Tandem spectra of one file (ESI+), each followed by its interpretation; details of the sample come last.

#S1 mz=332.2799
57.0704 (87) [C4H9+] | 59.0497 (59) [C3H7O+] | 69.0703 (75) [C5H9+] | 83.0858 (165) [C6H11+] | 93.0700 (100) [C7H9+] | 95.0856 (390) [C7H11+] | 97.0649 (87) [C6H9O+] | 107.0857 (247) [C8H11+] | 109.1014 (251) [C8H13+] | 119.0858 (41) [C9H11+] | 121.1013 (231) [C9H13+] | 125.0963 (48) [C8H13O+] | 135.1170 (999) [C10H15+ loss of C8H23NO4] | 136.1204 (103) | 149.0600 (283) | 149.1328 (113) [C11H17+ loss of C7H21NO4] | 153.1276 (218) [C10H17O+ loss of C8H21NO3] | 191.1796 (311) | 192.1830 (53) | 209.1902 (57)
-> C18H38NO4+; most likely C18H34O4 as [M+NH4]+. No structure assigned. Estimated probability 0.88. RT = 4.6 min.
Chance of each structure for C18H34O4 [M+NH4]+: CC(C)CC(C)(C#CC(C)(CC(C)C)OCCO)OCCO (0.29) | not listed (0.71)

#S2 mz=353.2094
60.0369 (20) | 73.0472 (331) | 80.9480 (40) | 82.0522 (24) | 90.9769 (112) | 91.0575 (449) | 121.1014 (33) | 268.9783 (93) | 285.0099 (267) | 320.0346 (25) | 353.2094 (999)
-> Reads as siloxane background ion. Estimated probability 0.95. RT = 4.6 min

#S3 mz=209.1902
57.0704 (123) [C4H9+ loss of C10H16O] | 59.0496 (75) [C3H7O+ loss of C11H18] | 69.0703 (59) [C5H9+ loss of C9H16O] | 81.0701 (49) [C6H9+ loss of C8H16O] | 83.0859 (78) [C6H11+ loss of C8H14O] | 84.9600 (87) | 85.1014 (37) [C6H13+ loss of C8H12O] | 93.0701 (39) [C7H9+ loss of C7H16O] | 95.0857 (302) [C7H11+ loss of C7H14O] | 97.0649 (51) [C6H9O+ loss of C8H16] | 105.0337 (183) | 107.0857 (106) [C8H11+ loss of C6H14O] | 109.1014 (132) [C8H13+ loss of C6H12O] | 111.0804 (62) [C7H11O+ loss of C7H14] | 121.1014 (82) [C9H13+ loss of C5H12O] | 123.1168 (44) [C9H15+ loss of C5H10O] | 125.0963 (239) [C8H13O+ loss of C6H12] | 135.1170 (197) [C10H15+ loss of C4H10O] | 139.1120 (45) [C9H15O+ loss of C5H10] | 149.0600 (369) | 151.1485 (44) [C11H19+ loss of C3H6O] | 153.0911 (41) | 153.1276 (334) [C10H17O+ loss of C4H8] | 167.1433 (71) [C11H19O+ loss of C3H6] | 168.0769 (49) | 191.1794 (48) [C14H23+ loss of H2O] | 192.1022 (66) | 209.1903 (999) [C14H25O+ precursor]
-> Composition C14H25O+; not identified further. Estimated probability 1.00. RT = 4.6 min.
Chance of each structure for C14H26O2 [M+H-H2O]+: 2,4,7,9-Tetramethyl-5-decyne-4,7-diol, CC(C)CC(C)(O)C#CC(C)(O)CC(C)C (0.30) | not listed (0.70)

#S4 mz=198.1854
57.0704 (14) [C4H9+ loss of C8H15NO] | 58.0656 (8) [C3H8N+ loss of C9H16O] | 62.9822 (15) | 69.0340 (6) [C4H5O+ loss of C8H19N] | 71.0859 (12) [C5H11+ loss of C7H13NO] | 74.0968 (14) [C4H12N+ loss of C8H12O] | 81.0701 (8) [C6H9+ loss of C6H15NO] | 86.0602 (153) [C4H8NO+ loss of C8H16] | 88.9686 (8) | 91.8909 (8) | 95.0857 (8) [C7H11+ loss of C5H13NO] | 114.9826 (9) | 121.1012 (10) [C9H13+ loss of C3H11NO] | 123.0806 (7) | 128.9509 (52) | 129.9792 (16) | 130.9775 (9) | 135.9456 (18) | 146.9614 (15) | 158.9615 (22) | 158.9725 (7) | 165.0915 (6) | 176.9717 (7) | 176.9831 (6) | 198.1854 (999) [C12H24NO+ precursor]
-> C12H24NO+; most likely C12H23NO as [M+H]+. No structure assigned. Estimated probability 0.87. RT = 4.6 min

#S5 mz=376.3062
57.0704 (58) [C4H9+] | 59.0497 (41) [C3H7O+] | 69.0703 (74) [C5H9+] | 83.0858 (142) [C6H11+] | 89.0599 (310) | 93.0700 (111) [C7H9+] | 95.0856 (302) [C7H11+] | 97.0649 (80) [C6H9O+] | 107.0857 (237) [C8H11+] | 109.1013 (223) [C8H13+] | 121.1013 (245) [C9H13+] | 125.0963 (46) [C8H13O+] | 133.0861 (162) | 135.1170 (999) [C10H15+] | 136.1204 (103) | 149.1328 (103) [C11H17+] | 151.0967 (563) [C6H15O4+] | 153.1276 (173) [C10H17O+] | 191.1796 (239) [C14H23+ loss of C6H19NO5] | 209.1902 (56)
-> C20H42NO5+; most likely C20H38O5 as [M+NH4]+. No structure assigned. Estimated probability 0.89. RT = 4.6 min

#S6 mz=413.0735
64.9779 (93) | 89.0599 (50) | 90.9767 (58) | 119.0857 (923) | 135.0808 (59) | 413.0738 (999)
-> Small ions: 135.0808 C9H11O+, 119.0857 C9H11+, 89.0599 C4H9O2+. Formula candidates: C18H13N4O8+ (58% of fragment height); C17H17O12+ (58% of fragment height). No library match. RT = 4.7 min

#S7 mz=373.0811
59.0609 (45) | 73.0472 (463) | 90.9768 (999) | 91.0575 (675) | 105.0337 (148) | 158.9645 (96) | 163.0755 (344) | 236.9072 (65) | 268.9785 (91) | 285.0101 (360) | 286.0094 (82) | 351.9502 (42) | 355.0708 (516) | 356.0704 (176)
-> Reads as siloxane background ion. A better scan would help confirm this. Estimated probability 0.93. RT = 4.7 min

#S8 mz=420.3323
57.0705 (120) [C4H9+] | 80.9481 (81) | 83.0858 (177) [C6H11+] | 85.1015 (74) [C6H13+] | 89.0599 (572) | 90.9768 (186) | 91.8924 (75) | 93.0700 (137) [C7H9+] | 95.0856 (250) [C7H11+] | 97.0649 (115) [C6H9O+] | 107.0858 (215) [C8H11+] | 109.1014 (171) [C8H13+] | 121.1015 (205) [C9H13+] | 133.0863 (318) | 135.1171 (746) [C10H15+] | 136.1208 (66) | 151.0967 (189) [C6H15O4+] | 153.1277 (193) [C10H17O+] | 177.1122 (57) | 191.1797 (123) [C14H23+] | 192.1830 (58) | 193.1222 (80) [C12H17O2+] | 195.1229 (999) [C8H19O5+] | 196.1267 (75) | 198.2552 (61) | 209.1903 (105) [C14H25O+] | 259.7510 (62) | 294.9440 (78)
-> C22H46NO6+; most likely C22H42O6 as [M+NH4]+. No structure assigned. A better scan would help confirm this. Estimated probability 0.83. RT = 4.7 min

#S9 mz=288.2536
57.0704 (98) [C4H9+] | 59.0497 (73) [C3H7O+] | 69.0703 (103) [C5H9+] | 81.0701 (117) [C6H9+] | 83.0857 (208) [C6H11+] | 85.0650 (246) [C5H9O+] | 88.0759 (169) [C4H10NO+] | 90.9768 (999) | 91.8909 (72) | 93.0702 (70) [C7H9+ loss of C9H25NO3] | 95.0857 (526) [C7H11+ loss of C9H23NO3] | 97.0649 (103) [C6H9O+ loss of C10H25NO2] | 106.0863 (226) [C4H12NO2+ loss of C12H22O] | 107.0856 (154) [C8H11+ loss of C8H23NO3] | 109.1013 (318) [C8H13+ loss of C8H21NO3] | 121.1015 (215) [C9H13+ loss of C7H21NO3] | 125.0965 (75) [C8H13O+ loss of C8H21NO2] | 135.1171 (628) [C10H15+ loss of C6H19NO3] | 149.0963 (108) [C10H13O+ loss of C6H21NO2] | 149.1328 (107) [C11H17+ loss of C5H17NO3] | 153.1276 (290) [C10H17O+ loss of C6H17NO2] | 169.0862 (81) | 191.1795 (80) [C14H23+ loss of C2H11NO3] | 193.8845 (63) | 208.8835 (118) | 209.1907 (68) [C14H25O+ loss of C2H9NO2] | 220.9346 (337) | 264.8728 (125)
-> Tentative composition C16H34NO3+. Estimated probability 0.60. RT = 4.7 min

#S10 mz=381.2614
57.0704 (75) [C4H9+] | 59.0497 (553) [C3H7O+] | 64.9777 (32) | 89.0598 (52) | 90.9768 (255) | 91.8907 (39) | 115.1119 (60) [C7H15O+] | 117.0910 (50) [C6H13O2+] | 123.0419 (29) [C5H8NaO2+] | 127.0366 (38) [C4H8NaO3+] | 171.0629 (108) [C6H12NaO4+] | 173.0775 (34) | 173.1538 (92) [C10H21O2+] | 208.0639 (35) | 240.9777 (34) | 244.2837 (36) | 381.2617 (999) [C20H38NaO5+ precursor]
-> C20H38NaO5+; most likely C20H38O5 as [M+Na]+. No structure assigned. This ion alone may not settle the call. Estimated probability 0.82. RT = 4.7 min

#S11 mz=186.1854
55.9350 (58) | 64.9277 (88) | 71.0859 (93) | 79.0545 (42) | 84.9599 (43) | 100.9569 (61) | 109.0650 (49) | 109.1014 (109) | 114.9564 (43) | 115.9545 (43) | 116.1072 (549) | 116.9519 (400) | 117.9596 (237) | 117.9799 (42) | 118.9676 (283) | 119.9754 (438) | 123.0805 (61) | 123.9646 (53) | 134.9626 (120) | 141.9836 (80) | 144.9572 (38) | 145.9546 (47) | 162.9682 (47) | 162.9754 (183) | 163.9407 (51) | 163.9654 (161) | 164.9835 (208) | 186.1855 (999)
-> C11H24NO+; most likely C11H23NO as [M+H]+. No structure assigned. Some main peaks are unassigned, so the spectrum may be mixed. RT = 4.7 min

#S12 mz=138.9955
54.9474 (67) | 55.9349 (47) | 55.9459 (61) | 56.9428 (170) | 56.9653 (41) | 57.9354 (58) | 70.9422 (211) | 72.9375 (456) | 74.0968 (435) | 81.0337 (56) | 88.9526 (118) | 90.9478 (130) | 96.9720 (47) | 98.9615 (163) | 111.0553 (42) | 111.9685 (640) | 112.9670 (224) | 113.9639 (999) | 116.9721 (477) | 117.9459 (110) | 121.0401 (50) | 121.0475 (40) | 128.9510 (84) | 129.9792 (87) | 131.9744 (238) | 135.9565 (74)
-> Reads as inorganic or metal-containing ion. Estimated probability 0.80. RT = 4.8 min

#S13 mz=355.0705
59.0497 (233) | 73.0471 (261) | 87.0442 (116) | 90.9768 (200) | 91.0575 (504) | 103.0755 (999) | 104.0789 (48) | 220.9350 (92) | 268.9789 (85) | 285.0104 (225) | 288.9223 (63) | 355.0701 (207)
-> Small ions: 103.0755 C5H11O2+, 87.0442 C4H7O2+, 59.0497 C3H7O+. No confident formula. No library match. RT = 4.8 min

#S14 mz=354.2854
59.0497 (167) [C3H7O+] | 73.0472 (103) | 84.0131 (46) | 87.0442 (128) [C4H7O2+] | 90.9767 (147) | 91.0575 (160) | 103.0755 (999) [C5H11O2+] | 104.0787 (72) | 135.9092 (57) | 158.9642 (52) | 168.9196 (71) | 210.9182 (47) | 213.1418 (86) | 285.0102 (143)
-> Tentative composition C17H40NO6+. This spectrum alone may not be enough to confirm it. Estimated probability 0.55. RT = 4.8 min.
Chance of each structure for C17H36O6 [M+NH4]+: CCCCOCCOCCOCOCCOCCOCCCC (0.18) | not listed (0.82)

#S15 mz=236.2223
55.0548 (279) [C4H7+ loss of C8H23NO3] | 57.0704 (310) [C4H9+ loss of C8H21NO3] | 59.0497 (48) [C3H7O+ loss of C9H23NO2] | 83.0858 (110) [C6H11+ loss of C6H19NO3] | 89.0598 (999) | 90.9766 (62) | 101.0962 (294) [C6H13O+ loss of C6H17NO2] | 107.0704 (205) [C4H11O3+ loss of C8H19N] | 145.1225 (348) | 146.1258 (43) | 161.1326 (64) | 163.1331 (230) [C8H19O3+ loss of C4H11N] | 219.1958 (282) [C12H27O3+ loss of NH3] | 220.1989 (51)
-> [M+NH4]+ of C12H26O3, probably 1-[2-(2-butoxyethoxy)ethoxy]butane, CCCCOCCOCCOCCCC. Class: Organooxygen compounds. Estimated probability 0.75. RT = 4.9 min.
Chance of each structure for C12H26O3 [M+NH4]+: 1-[2-(2-butoxyethoxy)ethoxy]butane, CCCCOCCOCCOCCCC (0.75) | not listed (0.25)

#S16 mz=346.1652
57.0704 (49) [C4H9+] | 60.0162 (44) | 64.9778 (164) | 69.0703 (83) [C5H9+] | 80.9481 (70) | 81.0700 (49) [C6H9+] | 90.9768 (421) | 95.0856 (105) [C7H11+] | 97.0649 (76) [C6H9O+] | 97.9809 (43) | 105.0336 (135) [C7H5O+] | 109.1014 (97) [C8H13+] | 121.1014 (52) [C9H13+] | 124.9832 (44) | 135.1169 (58) [C10H15+] | 137.0967 (48) [C9H13O+] | 149.0600 (999) [C9H9O2+ loss of C10H15NO3] | 149.1329 (79) [C11H17+ loss of C8H7NO5] | 150.0632 (78) | 153.1275 (58) [C10H17O+ loss of C9H7NO4] | 163.0756 (88) [C10H11O2+ loss of C9H13NO3] | 164.0788 (68) | 193.9353 (49) | 211.2063 (72) | 236.9082 (88) | 289.7200 (67) | 291.2777 (49)
-> C19H24NO5+; most likely C19H20O5 as [M+NH4]+. No structure assigned. Estimated probability 0.89. RT = 4.9 min.
Chance of each structure for C19H20O5 [M+NH4]+: 3-(2-benzoyloxyethoxy)propyl benzoate, O=C(OCCCOCCOC(=O)c1ccccc1)c1ccccc1 (0.16) | 2-(2-benzoyloxypropoxy)ethyl benzoate, CC(COCCOC(=O)c1ccccc1)OC(=O)c1ccccc1 (0.08) | not listed (0.76)

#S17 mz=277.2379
55.0606 (56) | 57.0704 (174) [C4H9+] | 64.9778 (190) | 71.0859 (339) [C5H11+] | 80.9481 (222) | 85.1013 (211) [C6H13+ loss of C9H20O4] | 87.0443 (74) [C4H7O2+ loss of C11H26O2] | 89.0599 (999) | 90.9768 (181) | 91.8922 (81) | 105.0818 (75) | 107.0703 (82) [C4H11O3+ loss of C11H22O] | 120.1430 (62) | 124.1582 (76) | 133.0858 (142) | 149.0235 (340) | 151.0967 (215) [C6H15O4+ loss of C9H18] | 157.0495 (85) | 196.1011 (76) | 213.9226 (98) | 236.1609 (67)
-> [M+H]+ of C15H32O4; best candidate, uncertain: 2-[2-(2-nonoxyethoxy)ethoxy]ethanol, CCCCCCCCCOCCOCCOCCO. Estimated probability 0.67. RT = 4.9 min.
Chance of each structure for C15H32O4 [M+H]+: 2-[2-(2-nonoxyethoxy)ethoxy]ethanol, CCCCCCCCCOCCOCCOCCO (0.67) | not listed (0.33)

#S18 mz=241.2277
55.0546 (76) [C4H7+ loss of C10H22N2O] | 57.0704 (164) [C4H9+ loss of C10H20N2O] | 61.0401 (113) | 69.0703 (175) [C5H9+ loss of C9H20N2O] | 73.0400 (609) [C2H5N2O+ loss of C12H24] | 81.0700 (100) [C6H9+ loss of C8H20N2O] | 83.0857 (143) [C6H11+ loss of C8H18N2O] | 90.9772 (73) | 91.8913 (88) | 93.9717 (67) | 95.0856 (101) [C7H11+ loss of C7H18N2O] | 97.1012 (127) [C7H13+ loss of C7H16N2O] | 111.1171 (95) [C8H15+ loss of C6H14N2O] | 118.8861 (69) | 120.9563 (69) | 121.1013 (104) [C9H13+ loss of C5H16N2O] | 123.0804 (120) [C8H11O+ loss of C6H18N2] | 126.9377 (72) | 131.9743 (241) | 135.1172 (74) | 148.9771 (96) | 149.9849 (110) | 159.9695 (624) | 177.9795 (167) | 198.2213 (98) [C13H28N+ loss of HNCO] | 200.2012 (99) [C12H26NO+ loss of C2H3N] | 241.2275 (999) [C14H29N2O+ precursor]
-> Tentative composition C14H29N2O+. Estimated probability 0.79. RT = 5.0 min

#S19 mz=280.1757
57.0704 (76) [C4H9+] | 60.9797 (55) | 63.0078 (63) [CH3O3+] | 69.0703 (107) [C5H9+] | 74.9584 (67) | 89.0235 (999) [C3H5O3+ loss of C9H21NO3] | 90.9767 (140) | 95.0857 (154) [C7H11+ loss of C5H15NO6] | 97.1013 (91) [C7H13+ loss of C5H13NO6] | 116.0530 (177) | 121.1016 (81) [C9H13+ loss of C3H13NO6] | 123.0806 (71) [C8H11O+ loss of C4H15NO5] | 123.1167 (79) [C9H15+ loss of C3H11NO6] | 149.0235 (251) | 163.0754 (76) [C10H11O2+ loss of C2H15NO4] | 225.1029 (163) | 238.1104 (89) | 239.1187 (98) | 245.7824 (75) | 265.3150 (83)
-> Tentative composition C12H26NO6+. Estimated probability 0.61. RT = 5.0 min.
Chance of each structure for C12H22O6 [M+NH4]+: 2-butoxycarbonyloxyethyl butyl carbonate, CCCCOC(=O)OCCOC(=O)OCCCC (0.33) | CC(C)(C)OC(=O)OCCOC(=O)OC(C)(C)C (0.14) | butan-2-yl 2-butan-2-yloxycarbonyloxyethyl carbonate, CCC(C)OC(=O)OCCOC(=O)OC(C)CC (0.04) | CC(C)COC(=O)OCCOC(=O)OCC(C)C (0.03) | not listed (0.46)

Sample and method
Instrument: Q Exactive
Run type: blank
Method: C18 positive mode DDA Q Exactive
Data set: Maternal Infant Mouse Antibiotics
Tags: antibiotics, milk
MassIVE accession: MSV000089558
